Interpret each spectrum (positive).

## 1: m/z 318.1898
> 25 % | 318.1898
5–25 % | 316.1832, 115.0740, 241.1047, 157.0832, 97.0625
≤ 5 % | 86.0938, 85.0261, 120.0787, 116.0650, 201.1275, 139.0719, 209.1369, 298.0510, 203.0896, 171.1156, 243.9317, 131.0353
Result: Best ion formula, uncertain: C15H28NO6+. This spectrum alone may not be enough to confirm it. RT = 192 s

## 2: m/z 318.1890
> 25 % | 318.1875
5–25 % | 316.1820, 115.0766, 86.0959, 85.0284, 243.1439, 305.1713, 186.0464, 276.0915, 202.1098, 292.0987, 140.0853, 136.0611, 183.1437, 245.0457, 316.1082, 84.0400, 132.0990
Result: Best ion formula, uncertain: C15H28NO6+. This spectrum alone may not be enough to confirm it. RT = 183 s

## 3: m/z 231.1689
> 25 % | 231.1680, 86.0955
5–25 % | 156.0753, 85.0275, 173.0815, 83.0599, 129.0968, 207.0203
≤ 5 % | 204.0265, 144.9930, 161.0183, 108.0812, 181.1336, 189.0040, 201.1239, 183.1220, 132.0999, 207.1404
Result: Best ion formula, uncertain: C11H23N2O3+. Class: Carboxylic acids and derivatives. RT = 193 s.
Peaks: 231.1680 precursor; 181.1336 C10H17N2O+ (loss of CH6O2); 132.0999 C6H14NO2+ (loss of C5H9NO); 108.0812 C7H10N+ (loss of C4H13NO3); 86.0955 C5H12N+ (loss of C6H11NO3); 85.0275 C4H5O2+ (loss of C7H18N2O); 83.0599 C4H7N2+ (loss of C7H16O3)

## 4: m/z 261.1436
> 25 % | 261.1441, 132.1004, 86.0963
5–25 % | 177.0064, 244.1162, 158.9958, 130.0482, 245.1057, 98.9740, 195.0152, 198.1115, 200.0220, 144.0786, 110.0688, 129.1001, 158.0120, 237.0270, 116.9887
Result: [M+H]+ of C11H20N2O5; a weak lead is gamma-Glutamylleucine, CC(C)CC(NC(=O)CCC(N)C(=O)O)C(=O)O or something close to it. Class: Carboxylic acids and derivatives. RT = 188 s.
Peaks: 261.1441 precursor; 244.1162 C11H18NO5+ (loss of NH3); 198.1115 C10H16NO3+ (loss of CH5NO2); 144.0786 C10H10N+ (loss of CH11NO5); 132.1004 C6H14NO2+ (loss of C5H7NO3); 130.0482 C5H8NO3+ (loss of C6H13NO2); 129.1001 C6H13N2O+ (loss of C5H8O4); 86.0963 C5H12N+ (loss of C6H9NO5)
Ranked candidates for C11H20N2O5 [M+H]+: 36% gamma-Glutamylleucine, CC(C)CC(NC(=O)CCC(N)C(=O)O)C(=O)O; 29% gamma-Glu-Ile, CCC(C)C(NC(=O)CCC(N)C(=O)O)C(=O)O; 6% 2-[[(4S)-4-amino-4-carboxybutanoyl]amino]hexanoic acid, CCCCC(NC(=O)CCC(N)C(=O)O)C(=O)O; 29% other

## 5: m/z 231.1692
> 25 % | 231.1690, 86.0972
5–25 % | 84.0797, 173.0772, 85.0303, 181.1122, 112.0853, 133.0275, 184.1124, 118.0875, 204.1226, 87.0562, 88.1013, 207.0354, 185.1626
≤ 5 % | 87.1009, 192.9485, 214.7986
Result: Likely formula C11H22N2O3 ([M+H]+, ion C11H23N2O3+). RT = 194 s

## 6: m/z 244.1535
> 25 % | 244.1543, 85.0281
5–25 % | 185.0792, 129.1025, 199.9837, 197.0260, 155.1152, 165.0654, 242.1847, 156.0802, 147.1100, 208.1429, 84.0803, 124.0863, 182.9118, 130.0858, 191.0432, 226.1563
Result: Best ion formula, uncertain: C12H22NO4+. RT = 193 s

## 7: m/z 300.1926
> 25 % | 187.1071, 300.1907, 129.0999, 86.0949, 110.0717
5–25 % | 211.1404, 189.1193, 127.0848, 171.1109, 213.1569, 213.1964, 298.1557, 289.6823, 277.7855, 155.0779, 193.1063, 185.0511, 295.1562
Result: Likely formula C14H25N3O4 ([M+H]+, ion C14H26N3O4+). A better scan would help confirm this. RT = 196 s.
Peaks: 300.1907 precursor; 213.1964 C12H25N2O+ (loss of C2HNO3); 213.1569 C11H21N2O2+ (loss of C3H5NO2); 187.1071 C8H15N2O3+ (loss of C6H11NO); 171.1109 C8H15N2O2+ (loss of C6H11NO2); 127.0848 C6H11N2O+ (loss of C8H15NO3); 86.0949 C5H12N+
Ranked candidates for C14H25N3O4 [M+H]+: 32% Ile-Pro-Ala, CCC(C)C(N)C(=O)N1CCCC1C(=O)NC(C)C(=O)O; 15% Leu-Pro-Ala, CC(C)CC(N)C(=O)N1CCCC1C(=O)NC(C)C(=O)O; 53% other

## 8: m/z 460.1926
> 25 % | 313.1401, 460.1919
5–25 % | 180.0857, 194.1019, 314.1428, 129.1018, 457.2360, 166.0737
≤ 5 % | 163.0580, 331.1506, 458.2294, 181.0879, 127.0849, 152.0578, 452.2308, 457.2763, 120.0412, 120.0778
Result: [M+H]+ of C20H25N7O6; best candidate, uncertain: 5-methyltetrahydrofolic acid, CN1c2c(nc(N)[nH]c2=O)NCC1CNc1ccc(C(=O)NC(CCC(=O)O)C(=O)O)cc1. RT = 197 s.
Peaks: 460.1919 precursor; 129.1018 C6H13N2O+
Ranked candidates for C20H25N7O6 [M+H]+: 52% 5-methyltetrahydrofolic acid, CN1c2c(nc(N)[nH]c2=O)NCC1CNc1ccc(C(=O)NC(CCC(=O)O)C(=O)O)cc1; 48% other

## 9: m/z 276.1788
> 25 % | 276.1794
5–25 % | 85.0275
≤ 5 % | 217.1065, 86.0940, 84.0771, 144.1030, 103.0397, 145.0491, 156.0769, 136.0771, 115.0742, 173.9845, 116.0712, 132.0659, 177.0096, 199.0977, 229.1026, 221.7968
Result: Likely formula C13H25NO5 ([M+H]+, ion C13H26NO5+). RT = 188 s.
Peaks: 276.1794 precursor; 217.1065 C10H17O5+ (loss of C3H9N); 145.0491 C6H9O4+ (loss of C7H17NO); 132.0659 C5H10NO3+ (loss of C8H16O2); 115.0742 C6H11O2+ (loss of C7H15NO3); 85.0275 C4H5O2+ (loss of C9H21NO3)

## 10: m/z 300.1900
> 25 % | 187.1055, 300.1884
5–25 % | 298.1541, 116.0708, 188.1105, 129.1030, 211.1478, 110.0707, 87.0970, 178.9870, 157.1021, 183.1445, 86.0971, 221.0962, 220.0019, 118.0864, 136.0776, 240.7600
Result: Likely formula C14H25N3O4 ([M+H]+, ion C14H26N3O4+). RT = 197 s.
Peaks: 300.1884 precursor; 187.1055 C8H15N2O3+ (loss of C6H11NO); 118.0864 C5H12NO2+ (loss of C9H14N2O2); 116.0708 C5H10NO2+ (loss of C9H16N2O2); 110.0707 C5H8N3+ (loss of C9H18O4); 86.0971 C5H12N+
Ranked candidates for C14H25N3O4 [M+H]+: 21% Ile-Pro-Ala, CCC(C)C(N)C(=O)N1CCCC1C(=O)NC(C)C(=O)O; 6% Leu-Pro-Ala, CC(C)CC(N)C(=O)N1CCCC1C(=O)NC(C)C(=O)O; 3% Ile-Ala-Pro, CCC(C)C(N)C(=O)NC(C)C(=O)N1CCCC1C(=O)O; 70% other

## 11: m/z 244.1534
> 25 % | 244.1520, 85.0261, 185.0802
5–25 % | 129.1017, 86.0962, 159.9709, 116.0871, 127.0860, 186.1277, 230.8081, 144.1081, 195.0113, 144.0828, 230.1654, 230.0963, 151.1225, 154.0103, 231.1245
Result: The ion is C12H22NO4+. A better scan would help confirm this. RT = 196 s

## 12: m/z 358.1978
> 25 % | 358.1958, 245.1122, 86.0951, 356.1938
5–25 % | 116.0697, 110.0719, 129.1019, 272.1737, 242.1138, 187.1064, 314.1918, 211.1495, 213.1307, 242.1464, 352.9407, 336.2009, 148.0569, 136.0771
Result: Best ion formula, uncertain: C16H28N3O6+. A better scan would help confirm this. RT = 200 s.
Peaks: 358.1958 precursor; 245.1122 C10H17N2O5+ (loss of C6H11NO); 187.1064 C8H15N2O3+ (loss of C8H13NO3); 129.1019 C6H13N2O+; 116.0697 C5H10NO2+; 86.0951 C5H12N+
Ranked candidates for C16H27N3O6 [M+H]+: 12% Ile-Pro-Glu, CCC(C)C(N)C(=O)N1CCCC1C(=O)NC(CCC(=O)O)C(=O)O; 12% Leu-Pro-Glu, CC(C)CC(N)C(=O)N1CCCC1C(=O)NC(CCC(=O)O)C(=O)O; 4% Ile-Glu-Pro, CCC(C)C(N)C(=O)NC(CCC(=O)O)C(=O)N1CCCC1C(=O)O; 72% other

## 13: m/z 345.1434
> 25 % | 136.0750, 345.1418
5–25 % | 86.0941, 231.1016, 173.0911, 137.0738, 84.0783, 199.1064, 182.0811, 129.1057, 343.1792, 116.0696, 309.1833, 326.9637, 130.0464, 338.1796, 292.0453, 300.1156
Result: [M+H]+ of C18H20N2O5; probably Tyr-Tyr, NC(Cc1ccc(O)cc1)C(=O)NC(Cc1ccc(O)cc1)C(=O)O or a near isomer. Class: Carboxylic acids and derivatives. RT = 196 s.
Peaks: 345.1418 precursor; 231.1016 C14H15O3+ (loss of C4H6N2O2); 199.1064 C9H15N2O3+ (loss of C9H6O2); 182.0811 C9H12NO3+ (loss of C9H9NO2); 173.0911 C7H13N2O3+ (loss of C11H8O2); 136.0750 C8H10NO+; 116.0696 C5H10NO2+
Ranked candidates for C18H20N2O5 [M+H]+: 45% Tyr-Tyr, NC(Cc1ccc(O)cc1)C(=O)NC(Cc1ccc(O)cc1)C(=O)O; 55% other

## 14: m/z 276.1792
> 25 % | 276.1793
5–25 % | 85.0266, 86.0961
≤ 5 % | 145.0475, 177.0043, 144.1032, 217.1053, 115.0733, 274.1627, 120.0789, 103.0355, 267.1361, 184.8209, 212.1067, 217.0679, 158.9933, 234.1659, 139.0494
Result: Likely formula C13H25NO5 ([M+H]+, ion C13H26NO5+). RT = 187 s

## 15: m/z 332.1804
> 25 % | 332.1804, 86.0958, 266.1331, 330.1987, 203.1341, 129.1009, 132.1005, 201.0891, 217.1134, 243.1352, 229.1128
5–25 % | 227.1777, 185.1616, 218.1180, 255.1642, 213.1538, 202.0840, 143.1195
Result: Mass differences fit C8H13NO5 to 129.1009. Fragments with one fitting formula: 86.0958 C5H12N+. Commonly read as 86.0958 (leucine or isoleucine immonium), though other structures fit. RT = 198 s

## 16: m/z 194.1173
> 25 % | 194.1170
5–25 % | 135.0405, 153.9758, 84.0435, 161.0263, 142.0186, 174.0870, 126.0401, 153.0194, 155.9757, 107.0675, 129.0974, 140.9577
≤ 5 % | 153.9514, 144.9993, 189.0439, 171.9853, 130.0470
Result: Best ion formula, uncertain: C11H16NO2+. A better scan would help confirm this. RT = 195 s

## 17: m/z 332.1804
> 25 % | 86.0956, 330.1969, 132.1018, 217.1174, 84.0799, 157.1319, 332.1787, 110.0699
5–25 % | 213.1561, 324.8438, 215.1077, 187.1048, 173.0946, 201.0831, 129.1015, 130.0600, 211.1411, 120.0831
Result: Best ion formula, uncertain: C14H26N3O6+. This spectrum alone may not be enough to confirm it. RT = 200 s.
Peaks: 332.1787 precursor; 217.1174 C9H17N2O4+ (loss of C5H9NO2); 173.0946 C12H13O+ (loss of C2H13N3O5); 157.1319 C8H17N2O+ (loss of C6H9NO5); 132.1018 C6H14NO2+; 130.0600 C4H8N3O2+; 129.1015 C6H13N2O+; 110.0699 C5H8N3+; 86.0956 C5H12N+; 84.0799 C5H10N+

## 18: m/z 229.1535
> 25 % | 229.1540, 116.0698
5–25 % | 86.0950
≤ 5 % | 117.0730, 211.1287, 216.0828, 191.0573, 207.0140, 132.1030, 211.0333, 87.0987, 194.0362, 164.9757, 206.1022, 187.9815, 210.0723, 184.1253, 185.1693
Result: Likely formula C11H20N2O3 ([M+H]+, ion C11H21N2O3+). A better scan would help confirm this. RT = 198 s.
Peaks: 229.1540 precursor; 116.0698 C5H10NO2+ (loss of C6H11NO); 86.0950 C5H12N+ (loss of C6H9NO3)

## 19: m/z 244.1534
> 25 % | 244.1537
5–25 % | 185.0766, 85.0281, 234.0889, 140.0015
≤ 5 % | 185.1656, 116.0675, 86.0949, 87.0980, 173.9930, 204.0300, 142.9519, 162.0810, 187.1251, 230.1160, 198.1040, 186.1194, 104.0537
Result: The ion is C12H22NO4+. A better scan would help confirm this. RT = 194 s

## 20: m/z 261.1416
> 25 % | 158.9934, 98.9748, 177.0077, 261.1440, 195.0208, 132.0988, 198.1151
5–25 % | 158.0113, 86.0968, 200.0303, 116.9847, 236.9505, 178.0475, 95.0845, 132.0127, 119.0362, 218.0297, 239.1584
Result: The ion is C11H21N2O5+. A better scan would help confirm this. Much of the strong signal is not assigned to this ion. RT = 183 s

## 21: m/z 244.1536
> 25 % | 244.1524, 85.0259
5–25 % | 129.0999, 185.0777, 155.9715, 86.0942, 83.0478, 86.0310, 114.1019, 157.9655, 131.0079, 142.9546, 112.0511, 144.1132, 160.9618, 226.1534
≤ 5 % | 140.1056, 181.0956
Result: The ion is C12H22NO4+. RT = 195 s

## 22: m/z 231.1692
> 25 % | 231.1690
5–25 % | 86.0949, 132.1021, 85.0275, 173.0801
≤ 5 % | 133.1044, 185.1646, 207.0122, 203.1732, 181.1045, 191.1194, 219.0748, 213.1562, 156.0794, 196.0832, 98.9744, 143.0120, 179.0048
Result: Likely formula C11H22N2O3 ([M+H]+, ion C11H23N2O3+). RT = 199 s

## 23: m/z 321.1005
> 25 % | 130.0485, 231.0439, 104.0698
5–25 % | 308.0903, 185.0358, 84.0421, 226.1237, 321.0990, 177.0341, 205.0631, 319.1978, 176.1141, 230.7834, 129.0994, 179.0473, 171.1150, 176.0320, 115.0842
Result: Fragments with one fitting formula: 104.0698 C4H10NO2+. Formula candidates: C14H17N4O3S+, score 0.32. RT = 194 s

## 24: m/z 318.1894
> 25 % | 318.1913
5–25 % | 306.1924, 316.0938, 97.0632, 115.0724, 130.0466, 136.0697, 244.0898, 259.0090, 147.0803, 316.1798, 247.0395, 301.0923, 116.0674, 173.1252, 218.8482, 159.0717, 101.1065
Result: Best ion formula, uncertain: C15H28NO6+. This spectrum alone may not be enough to confirm it. RT = 186 s

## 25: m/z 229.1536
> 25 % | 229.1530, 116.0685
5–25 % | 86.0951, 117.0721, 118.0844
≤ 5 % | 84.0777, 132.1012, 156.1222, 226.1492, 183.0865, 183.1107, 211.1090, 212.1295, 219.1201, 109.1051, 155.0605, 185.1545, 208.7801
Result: Likely formula C11H20N2O3 ([M+H]+, ion C11H21N2O3+). RT = 197 s

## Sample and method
Sample origin: Mus musculus
Acquired on: maXis
Health: autism spectrum disorder model
Dataset: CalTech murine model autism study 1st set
